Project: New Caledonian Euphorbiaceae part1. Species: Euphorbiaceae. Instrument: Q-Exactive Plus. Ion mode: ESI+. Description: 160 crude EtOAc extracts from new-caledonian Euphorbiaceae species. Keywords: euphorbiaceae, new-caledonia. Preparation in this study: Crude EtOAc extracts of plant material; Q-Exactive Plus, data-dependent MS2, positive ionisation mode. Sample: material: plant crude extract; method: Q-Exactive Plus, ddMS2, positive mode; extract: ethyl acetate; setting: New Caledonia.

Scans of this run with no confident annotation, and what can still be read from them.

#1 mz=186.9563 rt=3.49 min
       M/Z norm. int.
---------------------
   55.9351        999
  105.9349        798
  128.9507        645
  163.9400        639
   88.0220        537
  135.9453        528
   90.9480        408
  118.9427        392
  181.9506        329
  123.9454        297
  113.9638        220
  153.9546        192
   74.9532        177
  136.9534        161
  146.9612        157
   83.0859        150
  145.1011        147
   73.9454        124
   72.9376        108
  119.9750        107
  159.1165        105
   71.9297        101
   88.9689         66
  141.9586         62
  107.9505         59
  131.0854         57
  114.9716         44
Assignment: Likely inorganic or metal-containing ion. (p = 0.80)

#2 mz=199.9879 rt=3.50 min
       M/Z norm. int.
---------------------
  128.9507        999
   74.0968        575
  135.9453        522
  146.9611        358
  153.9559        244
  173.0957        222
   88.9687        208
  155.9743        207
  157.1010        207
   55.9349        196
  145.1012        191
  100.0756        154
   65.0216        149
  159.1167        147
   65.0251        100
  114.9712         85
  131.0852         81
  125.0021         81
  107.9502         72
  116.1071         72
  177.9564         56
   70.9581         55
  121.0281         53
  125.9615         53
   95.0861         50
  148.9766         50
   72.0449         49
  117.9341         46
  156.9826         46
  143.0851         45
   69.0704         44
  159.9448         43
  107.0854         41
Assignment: Likely iron adduct ion: FeC5H8N2O3+. (p = 0.96)

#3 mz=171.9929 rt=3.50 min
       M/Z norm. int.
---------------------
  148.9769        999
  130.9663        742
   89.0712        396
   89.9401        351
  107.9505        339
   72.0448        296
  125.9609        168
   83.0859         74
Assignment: Likely inorganic or metal-containing ion. (p = 0.80)

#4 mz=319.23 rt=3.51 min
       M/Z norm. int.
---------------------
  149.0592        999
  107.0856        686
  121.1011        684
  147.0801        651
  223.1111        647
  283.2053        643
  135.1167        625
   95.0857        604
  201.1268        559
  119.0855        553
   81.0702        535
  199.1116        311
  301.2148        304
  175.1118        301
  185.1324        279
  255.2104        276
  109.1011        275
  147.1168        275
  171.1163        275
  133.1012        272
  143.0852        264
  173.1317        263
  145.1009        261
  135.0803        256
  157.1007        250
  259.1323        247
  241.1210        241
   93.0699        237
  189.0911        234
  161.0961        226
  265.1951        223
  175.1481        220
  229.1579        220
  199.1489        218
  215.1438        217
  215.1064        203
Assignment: Small ions: 119.0855 C9H11+, 109.1011 C8H13+, 107.0856 C8H11+, 95.0857 C7H11+, 93.0699 C7H9+, 81.0702 C6H9+.

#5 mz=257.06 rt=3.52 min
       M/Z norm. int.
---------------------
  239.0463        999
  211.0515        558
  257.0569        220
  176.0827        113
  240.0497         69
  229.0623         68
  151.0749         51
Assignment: Likely metal adduct ion. (p = 0.58)

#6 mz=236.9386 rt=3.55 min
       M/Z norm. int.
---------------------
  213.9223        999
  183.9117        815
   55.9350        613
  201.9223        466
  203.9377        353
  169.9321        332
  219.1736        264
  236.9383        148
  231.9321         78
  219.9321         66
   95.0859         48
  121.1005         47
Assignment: Likely inorganic or metal-containing ion. (p = 0.80)

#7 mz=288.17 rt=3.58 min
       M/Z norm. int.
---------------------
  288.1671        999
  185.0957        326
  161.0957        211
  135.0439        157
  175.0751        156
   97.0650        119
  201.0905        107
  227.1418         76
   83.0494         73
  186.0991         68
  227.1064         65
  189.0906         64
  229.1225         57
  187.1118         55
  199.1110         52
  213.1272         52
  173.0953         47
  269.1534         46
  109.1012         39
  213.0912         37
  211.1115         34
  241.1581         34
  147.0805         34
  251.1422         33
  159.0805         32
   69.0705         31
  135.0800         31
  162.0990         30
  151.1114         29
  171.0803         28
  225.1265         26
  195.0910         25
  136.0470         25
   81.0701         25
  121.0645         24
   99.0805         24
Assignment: Small ions: 121.0645 C8H9O+, 109.1012 C8H13+, 99.0805 C6H11O+, 97.0650 C6H9O+, 83.0494 C5H7O+, 81.0701 C6H9+, 69.0705 C5H9+.

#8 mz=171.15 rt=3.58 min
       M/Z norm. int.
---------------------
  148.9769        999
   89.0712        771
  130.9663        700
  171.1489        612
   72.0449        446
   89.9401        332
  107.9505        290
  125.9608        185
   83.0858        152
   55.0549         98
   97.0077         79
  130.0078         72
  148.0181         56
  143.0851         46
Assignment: Small ions: 89.0712 C3H9N2O+, 83.0858 C6H11+, 72.0449 C3H6NO+.

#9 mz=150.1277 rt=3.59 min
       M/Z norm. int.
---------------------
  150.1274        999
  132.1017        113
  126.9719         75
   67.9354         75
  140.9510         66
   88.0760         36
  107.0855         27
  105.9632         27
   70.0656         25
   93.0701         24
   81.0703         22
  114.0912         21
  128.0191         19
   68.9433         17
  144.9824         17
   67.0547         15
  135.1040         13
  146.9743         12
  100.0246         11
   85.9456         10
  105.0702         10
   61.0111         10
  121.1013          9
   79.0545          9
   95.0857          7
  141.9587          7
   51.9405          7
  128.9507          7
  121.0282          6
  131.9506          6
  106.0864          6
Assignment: Small ions: 121.1013 C9H13+, 107.0855 C8H11+, 105.0702 C8H9+, 95.0857 C7H11+, 93.0701 C7H9+, 81.0703 C6H9+, 79.0545 C6H7+, 70.0656 C4H8N+, 67.0547 C5H7+.

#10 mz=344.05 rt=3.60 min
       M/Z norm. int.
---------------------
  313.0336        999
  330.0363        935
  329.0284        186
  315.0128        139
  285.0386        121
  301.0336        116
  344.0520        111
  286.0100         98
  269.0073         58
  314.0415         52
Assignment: Unassigned.

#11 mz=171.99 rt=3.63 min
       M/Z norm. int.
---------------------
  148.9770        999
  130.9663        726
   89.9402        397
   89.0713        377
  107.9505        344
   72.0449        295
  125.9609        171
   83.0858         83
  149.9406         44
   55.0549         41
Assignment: Likely inorganic or metal-containing ion. (p = 0.80)

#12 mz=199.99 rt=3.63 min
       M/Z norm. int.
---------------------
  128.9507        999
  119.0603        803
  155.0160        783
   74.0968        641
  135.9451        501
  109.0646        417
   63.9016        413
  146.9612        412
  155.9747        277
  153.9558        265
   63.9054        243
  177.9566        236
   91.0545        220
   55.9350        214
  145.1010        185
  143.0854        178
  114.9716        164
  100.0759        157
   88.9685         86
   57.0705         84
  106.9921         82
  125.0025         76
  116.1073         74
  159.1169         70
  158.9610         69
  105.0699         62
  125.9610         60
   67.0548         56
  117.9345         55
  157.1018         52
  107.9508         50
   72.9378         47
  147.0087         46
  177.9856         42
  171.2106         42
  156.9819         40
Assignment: Likely iron adduct ion: FeC4H13O3Cl+. (p = 0.94)

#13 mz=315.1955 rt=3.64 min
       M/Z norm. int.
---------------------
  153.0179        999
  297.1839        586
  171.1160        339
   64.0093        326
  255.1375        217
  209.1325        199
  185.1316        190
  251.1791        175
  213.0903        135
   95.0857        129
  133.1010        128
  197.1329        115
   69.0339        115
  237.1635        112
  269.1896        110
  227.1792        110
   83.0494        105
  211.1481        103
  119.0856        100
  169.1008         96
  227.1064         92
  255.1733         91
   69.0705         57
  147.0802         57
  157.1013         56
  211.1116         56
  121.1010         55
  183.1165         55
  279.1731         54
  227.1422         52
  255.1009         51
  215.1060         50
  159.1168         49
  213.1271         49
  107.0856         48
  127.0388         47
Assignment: Small ions: 169.1008 C13H13+, 157.1013 C12H13+, 133.1010 C10H13+, 121.1010 C9H13+, 119.0856 C9H11+, 95.0857 C7H11+, 83.0494 C5H7O+, 69.0705 C5H9+, 69.0339 C4H5O+.

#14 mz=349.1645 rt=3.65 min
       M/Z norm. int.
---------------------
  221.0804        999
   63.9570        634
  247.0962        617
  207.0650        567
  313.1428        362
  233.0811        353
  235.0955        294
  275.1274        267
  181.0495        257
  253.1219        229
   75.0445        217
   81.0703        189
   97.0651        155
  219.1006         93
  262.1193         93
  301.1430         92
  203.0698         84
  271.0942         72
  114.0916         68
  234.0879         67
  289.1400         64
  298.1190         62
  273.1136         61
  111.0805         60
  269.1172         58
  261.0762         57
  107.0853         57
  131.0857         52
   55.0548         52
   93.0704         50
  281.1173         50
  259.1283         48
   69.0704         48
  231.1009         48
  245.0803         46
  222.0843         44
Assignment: Small ions: 131.0857 C10H11+, 114.0916 C6H12NO+, 111.0805 C7H11O+, 107.0853 C8H11+, 97.0651 C6H9O+, 93.0704 C7H9+, 81.0703 C6H9+, 75.0445 C3H7O2+, 55.0548 C4H7+.

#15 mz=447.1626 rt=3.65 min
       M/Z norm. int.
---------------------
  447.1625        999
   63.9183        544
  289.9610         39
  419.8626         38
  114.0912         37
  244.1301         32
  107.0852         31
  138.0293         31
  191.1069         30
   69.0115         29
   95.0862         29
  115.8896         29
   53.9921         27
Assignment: Small ions: 138.0293 C5H4N3O2+, 114.0912 C6H12NO+, 107.0852 C8H11+, 95.0862 C7H11+.

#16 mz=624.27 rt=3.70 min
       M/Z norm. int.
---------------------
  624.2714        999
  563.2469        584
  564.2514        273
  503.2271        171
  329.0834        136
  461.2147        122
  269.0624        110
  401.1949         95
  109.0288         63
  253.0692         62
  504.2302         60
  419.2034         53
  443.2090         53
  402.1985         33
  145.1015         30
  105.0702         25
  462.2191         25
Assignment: Ion formula probably C29H44NaO13+. What was isolated is the M+1 isotope of that ion. (p = 0.83)
